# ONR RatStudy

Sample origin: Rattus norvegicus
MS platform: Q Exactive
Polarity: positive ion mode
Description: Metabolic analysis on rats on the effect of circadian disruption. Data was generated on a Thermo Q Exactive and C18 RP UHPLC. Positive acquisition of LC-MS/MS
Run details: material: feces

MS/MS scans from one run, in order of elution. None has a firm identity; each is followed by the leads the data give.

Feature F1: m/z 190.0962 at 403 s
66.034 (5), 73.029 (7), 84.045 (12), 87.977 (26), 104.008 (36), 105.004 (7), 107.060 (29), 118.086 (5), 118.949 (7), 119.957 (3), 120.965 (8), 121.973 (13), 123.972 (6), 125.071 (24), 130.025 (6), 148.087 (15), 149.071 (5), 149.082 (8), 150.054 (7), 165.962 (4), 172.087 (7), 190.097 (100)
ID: Composition C10H12N3O+; not identified further. This scan alone may not settle the call.

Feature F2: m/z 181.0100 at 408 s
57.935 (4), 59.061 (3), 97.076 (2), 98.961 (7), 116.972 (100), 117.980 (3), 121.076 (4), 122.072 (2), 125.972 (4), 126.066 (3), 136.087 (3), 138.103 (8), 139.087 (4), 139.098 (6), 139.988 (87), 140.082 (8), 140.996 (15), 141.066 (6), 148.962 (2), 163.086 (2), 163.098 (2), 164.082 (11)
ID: Likely inorganic or metal-containing ion. This scan alone may not settle the call. Estimated probability 0.78.

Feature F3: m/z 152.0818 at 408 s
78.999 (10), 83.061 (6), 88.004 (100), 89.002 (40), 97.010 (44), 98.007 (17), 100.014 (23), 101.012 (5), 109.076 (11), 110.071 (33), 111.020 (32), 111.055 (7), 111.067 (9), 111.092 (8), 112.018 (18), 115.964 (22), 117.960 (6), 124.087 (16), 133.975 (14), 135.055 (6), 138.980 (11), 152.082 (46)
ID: Ion formula probably C7H10N3O+.

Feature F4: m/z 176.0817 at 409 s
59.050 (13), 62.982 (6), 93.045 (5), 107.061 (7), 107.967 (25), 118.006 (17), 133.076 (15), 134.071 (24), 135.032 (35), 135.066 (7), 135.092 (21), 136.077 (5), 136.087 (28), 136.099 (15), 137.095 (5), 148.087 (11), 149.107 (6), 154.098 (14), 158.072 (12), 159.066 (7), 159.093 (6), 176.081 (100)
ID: Composition C9H10N3O+; not identified further. This scan alone may not settle the call.

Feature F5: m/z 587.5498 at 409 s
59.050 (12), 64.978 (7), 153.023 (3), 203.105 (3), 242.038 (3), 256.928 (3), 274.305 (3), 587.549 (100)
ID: Composition C36H72N2NaO2+; not identified further. This ion alone may not settle the call.

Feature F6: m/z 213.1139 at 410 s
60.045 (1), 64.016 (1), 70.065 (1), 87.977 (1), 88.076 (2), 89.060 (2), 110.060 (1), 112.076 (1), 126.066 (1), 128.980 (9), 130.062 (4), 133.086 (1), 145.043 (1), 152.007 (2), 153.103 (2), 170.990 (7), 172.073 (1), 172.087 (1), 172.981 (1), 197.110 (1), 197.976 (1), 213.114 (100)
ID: Ion formula probably C12H13N4+. This ion alone may not settle the call.

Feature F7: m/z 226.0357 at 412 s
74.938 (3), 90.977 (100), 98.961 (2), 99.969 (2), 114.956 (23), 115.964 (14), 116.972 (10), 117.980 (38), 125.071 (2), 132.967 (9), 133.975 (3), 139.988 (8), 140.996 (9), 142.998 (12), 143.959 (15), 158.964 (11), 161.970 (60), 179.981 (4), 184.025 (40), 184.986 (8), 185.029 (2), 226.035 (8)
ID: Likely inorganic or metal-containing ion. Estimated probability 0.80.

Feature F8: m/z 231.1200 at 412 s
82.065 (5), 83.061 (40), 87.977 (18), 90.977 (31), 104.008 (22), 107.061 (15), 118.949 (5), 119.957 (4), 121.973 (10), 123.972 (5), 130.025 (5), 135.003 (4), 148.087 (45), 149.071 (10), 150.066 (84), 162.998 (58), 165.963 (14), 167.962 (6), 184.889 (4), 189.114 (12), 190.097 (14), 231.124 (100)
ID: Low-mass fragments fit 107.061 C6H7N2+, 83.061 C4H7N2+, 82.065 C5H8N+.
